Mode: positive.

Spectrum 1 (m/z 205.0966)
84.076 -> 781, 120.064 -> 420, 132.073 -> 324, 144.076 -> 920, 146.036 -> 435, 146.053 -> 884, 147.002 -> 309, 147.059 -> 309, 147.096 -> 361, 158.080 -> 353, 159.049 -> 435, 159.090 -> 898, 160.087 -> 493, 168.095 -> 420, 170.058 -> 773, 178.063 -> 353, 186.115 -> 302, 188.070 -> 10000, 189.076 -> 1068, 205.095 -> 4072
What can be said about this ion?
Losses from the precursor: NH3 to 188.070. Main product ions: 188.070 C11H10NO2+, 159.090 C10H11N2+. Ion C11H13N2O2+, likely [M+H]+ of C11H12N2O2; structure open. Confidence 0.86. RT 1.4 min.

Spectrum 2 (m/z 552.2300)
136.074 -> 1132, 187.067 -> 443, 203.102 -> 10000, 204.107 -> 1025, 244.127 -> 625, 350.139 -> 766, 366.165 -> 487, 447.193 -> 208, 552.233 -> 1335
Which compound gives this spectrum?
Main product ions: 350.139 C21H20NO4+, 203.102 C8H15N2O4+. [M+H]+ of C24H33N5O10; a weak lead is CC(NC(=O)C(N)CC(=O)O)C(=O)NC(Cc1ccc(O)cc1)C(=O)N1CCCC1C(=O)NC(CO)C(=O)O or something close to it. Class: Polypeptides. Confidence 0.53. RT 1.6 min.
Chance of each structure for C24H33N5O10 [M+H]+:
  53% CC(NC(=O)C(N)CC(=O)O)C(=O)NC(Cc1ccc(O)cc1)C(=O)N1CCCC1C(=O)NC(CO)C(=O)O
  47% not listed

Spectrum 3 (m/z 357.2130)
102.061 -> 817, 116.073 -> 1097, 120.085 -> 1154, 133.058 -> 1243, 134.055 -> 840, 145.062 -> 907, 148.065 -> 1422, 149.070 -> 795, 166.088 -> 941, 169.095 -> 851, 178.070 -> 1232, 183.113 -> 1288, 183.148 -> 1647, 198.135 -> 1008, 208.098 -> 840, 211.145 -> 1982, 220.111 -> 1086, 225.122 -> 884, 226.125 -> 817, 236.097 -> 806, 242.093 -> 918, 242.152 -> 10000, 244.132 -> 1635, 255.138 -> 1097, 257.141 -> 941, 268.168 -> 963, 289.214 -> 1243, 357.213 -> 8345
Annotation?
Tentative composition C16H29N4O5+. This spectrum alone may not be enough to confirm it. Confidence 0.62. RT 1.4 min.

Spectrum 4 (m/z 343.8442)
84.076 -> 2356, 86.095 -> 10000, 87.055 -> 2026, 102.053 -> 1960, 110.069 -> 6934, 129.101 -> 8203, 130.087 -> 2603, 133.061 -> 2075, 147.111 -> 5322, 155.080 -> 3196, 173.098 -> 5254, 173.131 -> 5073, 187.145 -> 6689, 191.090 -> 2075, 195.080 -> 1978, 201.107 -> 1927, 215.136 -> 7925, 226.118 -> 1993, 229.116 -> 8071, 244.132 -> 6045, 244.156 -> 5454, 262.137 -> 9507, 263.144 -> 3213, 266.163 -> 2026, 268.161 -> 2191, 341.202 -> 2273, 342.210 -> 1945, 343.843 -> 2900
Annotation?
Low-mass fragments fit 87.055 C3H7N2O+, 86.095 C5H12N+. Formula: undetermined. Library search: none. RT 1.6 min.

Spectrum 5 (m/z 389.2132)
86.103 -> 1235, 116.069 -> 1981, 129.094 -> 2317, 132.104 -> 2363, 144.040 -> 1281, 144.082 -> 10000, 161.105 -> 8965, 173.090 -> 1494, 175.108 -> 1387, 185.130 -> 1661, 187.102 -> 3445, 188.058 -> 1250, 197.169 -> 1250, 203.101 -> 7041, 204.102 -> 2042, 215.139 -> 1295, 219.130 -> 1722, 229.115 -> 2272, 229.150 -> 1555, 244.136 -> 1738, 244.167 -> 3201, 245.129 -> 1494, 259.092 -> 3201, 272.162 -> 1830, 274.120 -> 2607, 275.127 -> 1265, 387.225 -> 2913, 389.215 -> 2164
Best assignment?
Low-mass fragments fit 116.069 C5H10NO2+. Formula: undetermined. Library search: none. RT 1.4 min.

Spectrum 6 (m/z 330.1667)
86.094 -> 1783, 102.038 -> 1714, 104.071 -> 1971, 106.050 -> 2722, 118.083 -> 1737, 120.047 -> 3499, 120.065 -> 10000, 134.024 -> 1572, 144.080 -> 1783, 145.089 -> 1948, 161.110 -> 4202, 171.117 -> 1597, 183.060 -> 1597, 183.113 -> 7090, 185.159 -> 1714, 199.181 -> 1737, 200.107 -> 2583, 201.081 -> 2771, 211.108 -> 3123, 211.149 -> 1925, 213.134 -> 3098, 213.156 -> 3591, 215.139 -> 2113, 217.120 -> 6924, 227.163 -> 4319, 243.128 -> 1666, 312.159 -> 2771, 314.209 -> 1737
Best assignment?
Losses from the precursor: H2O to 312.159. Tentative composition C19H24NO4+. A better scan would help confirm this. RT 1.4 min.

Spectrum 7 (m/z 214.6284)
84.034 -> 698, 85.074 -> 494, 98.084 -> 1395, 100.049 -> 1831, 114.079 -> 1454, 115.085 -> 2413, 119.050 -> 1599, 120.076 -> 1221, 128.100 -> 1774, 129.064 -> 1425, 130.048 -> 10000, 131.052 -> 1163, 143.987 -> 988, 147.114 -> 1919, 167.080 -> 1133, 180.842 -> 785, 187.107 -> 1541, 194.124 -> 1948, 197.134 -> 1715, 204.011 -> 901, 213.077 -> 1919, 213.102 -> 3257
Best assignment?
Formula: undetermined. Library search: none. RT 1.4 min.

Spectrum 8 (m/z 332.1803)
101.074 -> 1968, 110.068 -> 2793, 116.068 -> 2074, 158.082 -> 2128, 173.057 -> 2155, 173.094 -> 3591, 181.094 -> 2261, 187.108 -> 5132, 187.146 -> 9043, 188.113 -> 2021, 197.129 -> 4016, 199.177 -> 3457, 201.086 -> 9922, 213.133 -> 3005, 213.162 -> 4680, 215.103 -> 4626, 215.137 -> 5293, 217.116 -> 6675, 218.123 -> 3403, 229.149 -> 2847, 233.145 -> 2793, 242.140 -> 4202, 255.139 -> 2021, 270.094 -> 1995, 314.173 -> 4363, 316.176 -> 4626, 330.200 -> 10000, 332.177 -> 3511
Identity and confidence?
Losses from the precursor: H2O to 314.173. Tentative composition C14H26N3O6+. This spectrum alone may not be enough to confirm it. Confidence 0.62. RT 1.4 min.

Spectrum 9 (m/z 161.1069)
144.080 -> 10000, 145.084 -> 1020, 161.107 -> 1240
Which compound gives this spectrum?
Losses from the precursor: NH3 to 144.080. Ion C10H13N2+, likely [M+H]+ of C10H12N2; structure open. Class: Indoles and derivatives. Confidence 0.97. RT 1.3 min.
Chance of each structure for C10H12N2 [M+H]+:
  20% Tryptamine, NCCc1c[nH]c2ccccc12
  80% not listed

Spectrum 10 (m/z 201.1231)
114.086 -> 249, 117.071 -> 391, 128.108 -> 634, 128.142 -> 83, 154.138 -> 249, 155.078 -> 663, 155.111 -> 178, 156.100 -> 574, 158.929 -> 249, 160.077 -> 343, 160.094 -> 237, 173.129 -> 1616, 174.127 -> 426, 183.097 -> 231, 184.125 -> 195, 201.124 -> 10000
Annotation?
Losses from the precursor: CO to 173.129. The ion is C9H17N2O3+. A better scan would help confirm this. RT 1.4 min.

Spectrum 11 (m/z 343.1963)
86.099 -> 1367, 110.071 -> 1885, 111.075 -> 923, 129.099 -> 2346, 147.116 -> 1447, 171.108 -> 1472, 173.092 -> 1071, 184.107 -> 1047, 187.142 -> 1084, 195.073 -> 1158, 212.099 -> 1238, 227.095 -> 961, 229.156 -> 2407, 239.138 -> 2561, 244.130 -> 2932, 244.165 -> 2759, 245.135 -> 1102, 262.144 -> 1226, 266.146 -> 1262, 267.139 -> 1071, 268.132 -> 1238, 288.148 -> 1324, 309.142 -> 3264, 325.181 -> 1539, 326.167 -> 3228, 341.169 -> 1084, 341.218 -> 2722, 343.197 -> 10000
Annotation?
Tentative composition C15H27N4O5+. A better scan would help confirm this. Confidence 0.71. RT 1.4 min.

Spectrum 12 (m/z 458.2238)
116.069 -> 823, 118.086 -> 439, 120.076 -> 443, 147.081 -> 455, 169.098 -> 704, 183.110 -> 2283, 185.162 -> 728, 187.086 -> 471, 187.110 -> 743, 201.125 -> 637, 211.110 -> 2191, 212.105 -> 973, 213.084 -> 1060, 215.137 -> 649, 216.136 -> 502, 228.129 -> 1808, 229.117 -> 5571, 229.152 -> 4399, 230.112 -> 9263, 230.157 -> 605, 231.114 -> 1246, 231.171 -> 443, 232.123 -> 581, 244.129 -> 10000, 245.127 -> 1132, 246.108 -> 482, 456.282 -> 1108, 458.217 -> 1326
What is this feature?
Main product ions: 244.129 C10H18N3O4+, 229.152 C11H21N2O3+, 183.110 C4H15N4O4+. Ion C19H32N5O8+, likely [M+H]+ of C19H31N5O8; structure open. Confidence 0.78. RT 1.4 min.
Chance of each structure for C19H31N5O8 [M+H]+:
  16% CC(C)C(NC(=O)C(N)CCC(=O)O)C(=O)N1CCCC1C(=O)NC(CC(N)=O)C(=O)O (in silico)
  84% not listed

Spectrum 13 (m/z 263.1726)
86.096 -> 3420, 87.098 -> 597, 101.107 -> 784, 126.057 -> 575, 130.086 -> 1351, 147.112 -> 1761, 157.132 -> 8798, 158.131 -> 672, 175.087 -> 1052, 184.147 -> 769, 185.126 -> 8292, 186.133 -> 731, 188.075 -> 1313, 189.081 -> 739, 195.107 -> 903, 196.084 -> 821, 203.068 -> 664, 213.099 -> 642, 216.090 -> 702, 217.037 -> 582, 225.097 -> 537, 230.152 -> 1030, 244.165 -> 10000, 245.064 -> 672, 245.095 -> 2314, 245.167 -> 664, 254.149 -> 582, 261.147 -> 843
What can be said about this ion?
Losses from the precursor: C6H6 to 185.126. Low-mass fragments fit 101.107 C5H13N2+, 86.096 C5H12N+. Formula: undetermined. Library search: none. RT 1.5 min.

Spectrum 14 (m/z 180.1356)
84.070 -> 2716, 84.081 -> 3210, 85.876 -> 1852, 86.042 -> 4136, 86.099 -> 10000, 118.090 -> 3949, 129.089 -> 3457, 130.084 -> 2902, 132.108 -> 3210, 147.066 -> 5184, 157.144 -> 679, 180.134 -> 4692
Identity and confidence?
Tentative composition C11H18NO+. A better scan would help confirm this. Some main peaks are unassigned, so the spectrum may be mixed. RT 1.5 min.

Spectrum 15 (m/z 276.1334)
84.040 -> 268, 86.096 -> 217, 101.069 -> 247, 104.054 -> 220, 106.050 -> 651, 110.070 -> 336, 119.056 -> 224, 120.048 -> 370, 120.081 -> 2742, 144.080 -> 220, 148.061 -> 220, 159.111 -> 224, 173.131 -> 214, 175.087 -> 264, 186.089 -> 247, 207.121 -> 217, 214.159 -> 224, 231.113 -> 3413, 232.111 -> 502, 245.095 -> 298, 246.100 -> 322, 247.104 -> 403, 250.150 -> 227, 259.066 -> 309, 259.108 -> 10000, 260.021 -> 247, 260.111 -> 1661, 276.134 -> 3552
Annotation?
Losses from the precursor: NH3 to 259.108, CH3NO to 231.113. [M+H]+ of C14H17N3O3; a weak lead is Cyclo(S-Phe-S-Gln), NC(=O)CCC1NC(=O)C(Cc2ccccc2)NC1=O or something close to it. Class: Carboxylic acids and derivatives. Confidence 0.62. RT 1.7 min.
Chance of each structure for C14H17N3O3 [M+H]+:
  62% Cyclo(S-Phe-S-Gln), NC(=O)CCC1NC(=O)C(Cc2ccccc2)NC1=O
  38% not listed

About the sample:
Organism: Staphylococcus epidermidis
Instrument: maXis
Preparation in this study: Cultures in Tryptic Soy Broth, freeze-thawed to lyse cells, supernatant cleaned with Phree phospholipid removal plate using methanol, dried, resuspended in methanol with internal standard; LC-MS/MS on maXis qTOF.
Sample metadata: extract: methanol; medium: Tryptic Soy Broth; setting: healthy human skin isolate; material: bacterial culture supernatant extract
Data set: Staphylococcus healthy skin isolates
